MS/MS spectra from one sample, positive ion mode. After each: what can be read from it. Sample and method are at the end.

MsmsSpectrum(id="S1", precursor=404.2133, z="1+", mz=[55.0549, 70.0653, 72.0810, 73.0843, 86.0971, 97.0292, 102.0556, 113.0709, 115.0864, 116.0719, 120.0808, 123.0446, 124.0767, 130.0513, 133.0981, 159.0763, 166.0882, 176.1031, 183.1155, 211.1077, 212.1136, 229.1211, 258.1441, 259.1512, 275.1717, 343.2042, 361.2133, 369.1831], y=[1, 7, 100, 5, 1, 1, 1, 5, 12, 4, 4, 1, 2, 3, 1, 24, 3, 16, 11, 19, 2, 3, 19, 3, 6, 3, 2, 4], label=["", "C4H8N+", "C4H10N+", "", "", "", "", "C5H9N2O+", "C5H11N2O+", "", "C8H10N+", "", "", "", "", "C6H11N2O3+", "", "C6H14N3O3+", "", "C10H15N2O3+", "", "", "C11H20N3O4+", "", "C11H23N4O4+", "", "", ""])
Assignment: Tentatively CC(C)C(NC(=O)C(N)CCC(=O)O)C(=O)NC(CCCNC(N)=O)C(=O)O or a related isomer (C16H29N5O7, [M+H]+). Confidence 0.52. RT 30 s.
Ranked candidates for C16H29N5O7 [M+H]+: CC(C)C(NC(=O)C(N)CCC(=O)O)C(=O)NC(CCCNC(N)=O)C(=O)O (0.52); other (0.48)

MsmsSpectrum(id="S2", precursor=211.0955, z="1+", mz=[85.0286, 87.0440, 89.0596, 95.0490, 97.0292, 107.0501, 121.0649, 123.0441, 126.0550, 129.0199, 133.0860, 137.0598, 149.0597, 151.0395, 153.0544, 165.0564, 166.0494, 167.0702, 168.0759, 179.0363, 181.0860, 187.9194, 188.9246, 193.0515, 193.9329, 195.1228, 205.9305, 211.0974], y=[12, 63, 46, 16, 11, 11, 30, 25, 90, 12, 16, 34, 30, 19, 16, 13, 12, 100, 10, 15, 19, 13, 15, 10, 20, 31, 13, 58], label=["C4H5O2+", "C4H7O2+", "C4H9O2+", "C6H7O+", "C5H5O2+", "C7H7O+", "C8H9O+ loss of C3H6O3", "C7H7O2+ loss of C4H8O2", "", "", "", "C8H9O2+ loss of C3H6O2", "C9H9O2+ loss of C2H6O2", "C8H7O3+ loss of C3H8O", "C8H9O3+ loss of C3H6O", "", "", "C9H11O3+ loss of C2H4O", "", "", "C10H13O3+ loss of CH2O", "", "", "", "", "", "", "precursor"])
Assignment: Ion formula probably C11H15O4+. Confidence 0.83. RT 30 s.

MsmsSpectrum(id="S3", precursor=226.1074, z="1+", mz=[55.0547, 70.0653, 83.0492, 84.0444, 87.0440, 101.0596, 103.0389, 113.9639, 116.0706, 126.0550, 128.9508, 162.0912, 163.0960, 163.9401, 167.0700, 177.0549, 181.0494, 181.0974, 181.9507, 182.0541, 184.9697, 185.9281, 191.0340, 203.9380, 208.0965, 208.9436, 209.0944, 226.1072], y=[8, 21, 5, 29, 10, 14, 5, 4, 50, 39, 4, 16, 7, 9, 15, 5, 100, 9, 6, 7, 6, 4, 7, 11, 7, 9, 5, 53], label=["C4H7+", "C4H8N+", "C5H7O+", "C4H6NO+", "C4H7O2+", "C5H9O2+", "C4H7O3+", "", "C5H10NO2+", "C6H8NO2+", "", "C10H12NO+ loss of CH2O2 + H2O", "", "", "C9H11O3+ loss of C2H5NO", "C10H9O3+ loss of CH7NO", "C9H9O4+ loss of C2H7N", "", "", "", "", "", "", "", "C11H14NO3+ loss of H2O", "", "", "precursor"])
Assignment: Likely formula C11H15NO4 ([M+H]+, ion C11H16NO4+). Confidence 0.84. RT 30 s.

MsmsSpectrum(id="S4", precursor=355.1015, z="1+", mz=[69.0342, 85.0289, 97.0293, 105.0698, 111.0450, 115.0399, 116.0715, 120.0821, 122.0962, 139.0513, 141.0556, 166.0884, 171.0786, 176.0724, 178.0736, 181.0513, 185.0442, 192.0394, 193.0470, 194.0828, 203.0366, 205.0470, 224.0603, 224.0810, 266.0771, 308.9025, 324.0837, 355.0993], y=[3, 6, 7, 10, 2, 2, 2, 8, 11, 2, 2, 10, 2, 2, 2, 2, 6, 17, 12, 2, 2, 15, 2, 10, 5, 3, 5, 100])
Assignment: Fragments with one fitting formula: 122.0962 C8H12N+, 116.0715 C5H10NO2+, 111.0450 C6H7O2+, 105.0698 C8H9+, 97.0293 C5H5O2+, 85.0289 C4H5O2+, 69.0342 C4H5O+. Formula: undetermined. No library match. RT 31 s.

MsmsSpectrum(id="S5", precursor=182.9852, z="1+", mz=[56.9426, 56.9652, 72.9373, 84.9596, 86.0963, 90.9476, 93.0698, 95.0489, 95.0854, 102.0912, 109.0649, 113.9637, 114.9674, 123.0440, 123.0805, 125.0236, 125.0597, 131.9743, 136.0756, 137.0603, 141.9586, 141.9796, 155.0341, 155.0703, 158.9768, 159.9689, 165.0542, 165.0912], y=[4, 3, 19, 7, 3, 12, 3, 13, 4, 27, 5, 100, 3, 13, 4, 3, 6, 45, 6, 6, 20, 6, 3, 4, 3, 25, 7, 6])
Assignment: Reads as iron adduct ion (FeC5H7N2O2+). Confidence 0.70. RT 31 s.

MsmsSpectrum(id="S6", precursor=289.1286, z="1+", mz=[60.0559, 70.0653, 85.0292, 86.0964, 99.0449, 113.0709, 115.0880, 123.0441, 127.0405, 132.1019, 135.0440, 139.0390, 141.0675, 147.0460, 151.0408, 174.1048, 176.1181, 209.1282, 212.0708, 226.1578, 230.0600, 230.0808, 231.0841, 255.1331, 271.1182, 272.1596, 273.1674, 289.1284], y=[10, 10, 4, 17, 4, 16, 5, 10, 7, 7, 11, 14, 4, 4, 5, 4, 15, 7, 10, 5, 4, 68, 13, 10, 10, 21, 4, 100], label=["", "C4H8N+", "C4H5O2+", "C5H12N+", "C5H7O2+", "C5H9N2O+", "", "C7H7O2+", "", "", "C8H7O2+", "C7H7O3+", "", "", "", "", "C10H14N3+", "", "C13H10NO2+ loss of CH7N3O", "", "", "C13H12NO3+ loss of CH5N3", "", "", "C14H15N4O2+ loss of H2O", "", "", "precursor"])
Assignment: Likely formula C14H16N4O3 ([M+H]+, ion C14H17N4O3+). A better scan would help confirm this. Confidence 0.72. RT 31 s.

MsmsSpectrum(id="S7", precursor=208.1335, z="1+", mz=[59.0495, 84.9596, 87.0440, 89.0597, 103.0389, 120.0809, 121.0648, 122.0964, 123.1000, 129.0182, 143.9968, 146.0600, 147.0289, 149.0597, 162.0548, 162.0934, 163.0389, 163.0600, 163.0966, 164.0707, 177.0571, 181.0494, 184.9694, 185.9285, 191.0821, 192.0679, 203.9384, 208.1332], y=[7, 17, 68, 9, 32, 9, 15, 82, 9, 8, 8, 9, 6, 5, 36, 11, 5, 5, 11, 5, 5, 5, 17, 5, 12, 5, 14, 100], label=["C3H7O+", "", "C4H7O2+", "", "", "C8H10N+ loss of C4H8O2", "C8H9O+ loss of C4H9NO", "C8H12N+ loss of C4H6O2", "", "", "", "C9H8NO+ loss of C3H10O", "", "C9H9O2+ loss of C3H9N", "", "", "", "", "", "C9H10NO2+ loss of C3H8", "", "", "", "", "", "", "", "precursor"])
Assignment: Ion formula probably C12H18NO2+. Confidence 0.83. RT 31 s.

MsmsSpectrum(id="S8", precursor=262.1185, z="1+", mz=[82.0658, 84.0443, 84.0816, 86.0964, 87.0448, 95.0613, 97.0657, 98.0609, 98.0973, 102.0549, 111.0554, 116.0720, 132.1019, 144.1037, 165.0931, 174.1025, 175.1081, 176.1182, 177.1237, 178.0885, 190.1342, 197.1288, 198.1358, 216.1254, 220.1082, 243.1374, 244.1116, 245.1131], y=[6, 24, 7, 33, 8, 32, 7, 9, 7, 10, 13, 9, 31, 11, 7, 59, 7, 100, 10, 8, 21, 28, 7, 38, 19, 21, 30, 6], label=["C5H8N+", "C4H6NO+", "C5H10N+", "C5H12N+", "C4H7O2+", "C5H7N2+", "", "C5H8NO+", "C6H12N+", "C4H8NO2+", "C5H7N2O+", "", "", "", "", "C10H12N3+ loss of C3H4O3", "", "C10H14N3+ loss of C3H2O3", "", "", "C11H16N3+ loss of C2O3", "", "", "", "C11H14N3O2+ loss of C2H2O", "", "", ""])
Assignment: Likely formula C13H15N3O3 ([M+H]+, ion C13H16N3O3+). A better scan would help confirm this. Confidence 0.86. RT 32 s.

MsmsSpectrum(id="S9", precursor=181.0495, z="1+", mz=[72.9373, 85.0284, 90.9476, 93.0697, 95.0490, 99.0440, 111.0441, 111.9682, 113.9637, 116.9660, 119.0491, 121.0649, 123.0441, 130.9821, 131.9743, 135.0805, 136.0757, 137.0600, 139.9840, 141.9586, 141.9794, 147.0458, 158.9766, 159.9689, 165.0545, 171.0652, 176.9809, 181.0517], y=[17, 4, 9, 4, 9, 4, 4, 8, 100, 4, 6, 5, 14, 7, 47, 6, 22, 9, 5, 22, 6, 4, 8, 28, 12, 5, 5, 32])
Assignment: Ion formula C9H9O4+; adduct and structure open. Much of the strong signal is not assigned to this ion. RT 32 s.

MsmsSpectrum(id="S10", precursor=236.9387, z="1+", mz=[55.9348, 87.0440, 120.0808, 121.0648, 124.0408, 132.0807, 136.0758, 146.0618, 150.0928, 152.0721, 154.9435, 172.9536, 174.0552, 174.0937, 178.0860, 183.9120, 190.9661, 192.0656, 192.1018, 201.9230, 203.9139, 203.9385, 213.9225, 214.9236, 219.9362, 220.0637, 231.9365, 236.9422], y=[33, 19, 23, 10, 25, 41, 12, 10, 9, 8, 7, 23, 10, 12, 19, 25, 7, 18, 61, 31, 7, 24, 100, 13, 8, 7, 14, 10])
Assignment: Reads as inorganic or metal-containing ion. A better scan would help confirm this. Confidence 0.78. RT 32 s.

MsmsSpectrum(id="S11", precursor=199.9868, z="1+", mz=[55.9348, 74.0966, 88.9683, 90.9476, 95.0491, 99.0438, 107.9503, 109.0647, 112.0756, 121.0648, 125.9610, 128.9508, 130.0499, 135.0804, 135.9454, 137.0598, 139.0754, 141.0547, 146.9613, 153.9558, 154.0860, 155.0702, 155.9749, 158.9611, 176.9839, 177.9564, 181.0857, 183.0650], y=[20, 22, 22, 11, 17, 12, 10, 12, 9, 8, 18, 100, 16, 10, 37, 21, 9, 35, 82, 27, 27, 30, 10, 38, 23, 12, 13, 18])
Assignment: Reads as inorganic or metal-containing ion. A better scan would help confirm this. Confidence 0.75. RT 33 s.

MsmsSpectrum(id="S12", precursor=220.1181, z="1+", mz=[72.0446, 85.0283, 85.0655, 90.0548, 95.0611, 101.0243, 116.0355, 121.0647, 122.0602, 124.0759, 125.0612, 139.0753, 141.0928, 143.0704, 149.0596, 167.0701, 172.9531, 174.9876, 176.1087, 176.1209, 184.0968, 185.0809, 186.0844, 196.9404, 202.1104, 203.0941, 214.9529, 220.1207], y=[10, 14, 9, 87, 8, 9, 15, 29, 12, 13, 14, 20, 9, 28, 23, 27, 12, 8, 14, 11, 19, 100, 12, 22, 34, 24, 9, 33], label=["C3H6NO+", "C4H5O2+", "C5H9O+", "C3H8NO2+", "", "C4H5O3+", "", "C8H9O+ loss of CH9NO4", "C7H8NO+ loss of C2H10O4", "C7H10NO+ loss of C2H8O4", "", "C8H11O2+ loss of CH7NO3", "", "C7H11O3+ loss of C2H7NO2", "C9H9O2+ loss of H9NO3", "C9H11O3+ loss of 2 H2O + NH3", "", "", "", "", "C9H14NO3+ loss of 2 H2O", "C9H13O4+ loss of H2O + NH3", "", "", "", "", "", ""])
Assignment: Likely formula C9H17NO5 ([M+H]+, ion C9H18NO5+). Confidence 0.78. RT 33 s.
Ranked candidates for C9H17NO5 [M+H]+: pantothenic acid, CC(C)(CO)C(O)C(=O)NCCC(=O)O (0.27); other (0.73)

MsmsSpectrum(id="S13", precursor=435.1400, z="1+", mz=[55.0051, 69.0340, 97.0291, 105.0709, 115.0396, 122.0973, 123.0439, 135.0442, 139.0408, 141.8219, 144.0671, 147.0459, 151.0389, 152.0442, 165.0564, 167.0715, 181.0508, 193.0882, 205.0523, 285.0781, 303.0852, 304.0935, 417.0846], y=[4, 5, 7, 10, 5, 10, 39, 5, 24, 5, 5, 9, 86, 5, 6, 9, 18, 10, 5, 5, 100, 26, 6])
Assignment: Fragments with one fitting formula: 122.0973 C8H12N+, 105.0709 C8H9+, 97.0291 C5H5O2+. Ranked ion formulas (unconfirmed): C20H23N2O9+ 0.31. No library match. RT 33 s.

MsmsSpectrum(id="S14", precursor=350.1454, z="1+", mz=[69.0340, 70.0659, 73.9030, 85.0287, 97.0294, 105.0699, 111.0444, 120.0817, 122.0964, 123.0453, 125.0964, 126.0556, 137.0608, 139.0391, 140.0435, 145.0512, 153.0561, 167.0721, 171.0650, 172.0709, 174.0799, 218.0718, 218.1034, 219.1092, 220.1232, 301.0292, 311.1566, 319.0389], y=[2, 3, 2, 15, 9, 22, 4, 3, 26, 2, 2, 4, 2, 58, 3, 2, 2, 2, 100, 9, 2, 12, 96, 12, 8, 3, 2, 3], label=["", "", "", "C4H5O2+", "C5H5O2+", "C8H9+", "", "", "", "", "", "", "", "C7H7O3+", "", "", "", "", "C8H11O4+", "", "", "", "C9H16NO5+", "", "", "", "", ""])
Assignment: Ion formula probably C14H24NO9+. A better scan would help confirm this. Confidence 0.81. RT 34 s.

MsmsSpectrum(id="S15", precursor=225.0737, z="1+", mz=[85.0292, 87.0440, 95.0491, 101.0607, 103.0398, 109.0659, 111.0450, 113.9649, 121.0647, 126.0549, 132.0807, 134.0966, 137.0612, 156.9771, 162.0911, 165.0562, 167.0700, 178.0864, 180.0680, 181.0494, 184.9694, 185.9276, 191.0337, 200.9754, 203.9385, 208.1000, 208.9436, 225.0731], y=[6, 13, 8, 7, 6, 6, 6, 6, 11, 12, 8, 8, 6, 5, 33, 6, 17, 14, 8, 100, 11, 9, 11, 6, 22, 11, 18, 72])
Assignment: Fragments with one fitting formula: 132.0807 C9H10N+, 111.0450 C6H7O2+, 109.0659 C7H9O+, 101.0607 C5H9O2+, 87.0440 C4H7O2+, 85.0292 C4H5O2+. Formula: undetermined. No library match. RT 34 s.

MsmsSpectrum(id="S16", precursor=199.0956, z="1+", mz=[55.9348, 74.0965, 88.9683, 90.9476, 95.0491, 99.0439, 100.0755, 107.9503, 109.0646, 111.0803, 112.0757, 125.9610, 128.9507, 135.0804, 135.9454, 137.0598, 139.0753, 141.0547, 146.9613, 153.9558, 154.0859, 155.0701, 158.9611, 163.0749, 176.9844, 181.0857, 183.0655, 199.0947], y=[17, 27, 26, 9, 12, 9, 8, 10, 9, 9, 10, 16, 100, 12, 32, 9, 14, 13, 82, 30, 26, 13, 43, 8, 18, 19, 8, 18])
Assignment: Ion formula C10H15O4+; adduct and structure open. A better scan would help confirm this. Much of the strong signal is not assigned to this ion. RT 34 s.

MsmsSpectrum(id="S17", precursor=408.1865, z="1+", mz=[85.0284, 149.0601, 167.0702, 168.0735, 181.0859, 193.0860, 211.0964, 212.0998, 229.1067, 230.1103], y=[3, 1, 100, 11, 3, 5, 16, 2, 10, 1], label=["", "", "C9H11O3+", "", "", "C11H13O3+", "C11H15O4+", "", "C11H17O5+", ""])
Assignment: Tentatively COc1cc(CC(O)CO)cc(OC)c1OC1OC(CO)C(O)C(O)C1O or a related isomer (C17H26O10, [M+NH4]+). Confidence 0.53. RT 35 s.
Ranked candidates for C17H26O10 [M+NH4]+: COc1cc(CC(O)CO)cc(OC)c1OC1OC(CO)C(O)C(O)C1O (0.53); Todatriol glucoside, COc1cc(CC(O)COC2OC(CO)C(O)C(O)C2O)cc(O)c1OC (0.10); COc1cc(CC(O)COC2OC(CO)C(O)C(O)C2O)cc(OC)c1O (0.06); other (0.31)

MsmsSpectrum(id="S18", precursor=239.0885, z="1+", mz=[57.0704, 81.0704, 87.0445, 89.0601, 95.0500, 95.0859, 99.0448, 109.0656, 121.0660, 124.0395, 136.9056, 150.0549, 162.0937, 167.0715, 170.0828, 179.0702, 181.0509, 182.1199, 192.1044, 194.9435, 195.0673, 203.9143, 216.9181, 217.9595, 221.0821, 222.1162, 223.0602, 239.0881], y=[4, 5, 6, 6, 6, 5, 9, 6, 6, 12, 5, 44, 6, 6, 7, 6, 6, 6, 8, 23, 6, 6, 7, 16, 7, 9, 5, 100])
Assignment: Ion formula probably C10H16NaO5+. A better scan would help confirm this. RT 36 s.

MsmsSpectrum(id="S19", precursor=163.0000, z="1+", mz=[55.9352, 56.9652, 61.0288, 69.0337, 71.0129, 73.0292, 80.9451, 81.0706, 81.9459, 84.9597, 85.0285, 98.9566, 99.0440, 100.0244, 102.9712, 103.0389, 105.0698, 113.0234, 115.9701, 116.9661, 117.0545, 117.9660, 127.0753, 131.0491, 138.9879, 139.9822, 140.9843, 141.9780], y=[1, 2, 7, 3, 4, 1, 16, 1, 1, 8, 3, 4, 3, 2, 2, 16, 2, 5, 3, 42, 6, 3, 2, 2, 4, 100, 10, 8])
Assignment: Reads as inorganic or metal-containing ion. Confidence 0.80. RT 36 s.

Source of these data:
Organism: Homo sapiens
MS platform: Q Exactive
Preparation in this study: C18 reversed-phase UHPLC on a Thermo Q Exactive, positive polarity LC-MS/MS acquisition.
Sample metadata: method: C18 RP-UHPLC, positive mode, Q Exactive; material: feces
Data set: ONR HumanStudy
Tags: Sleep
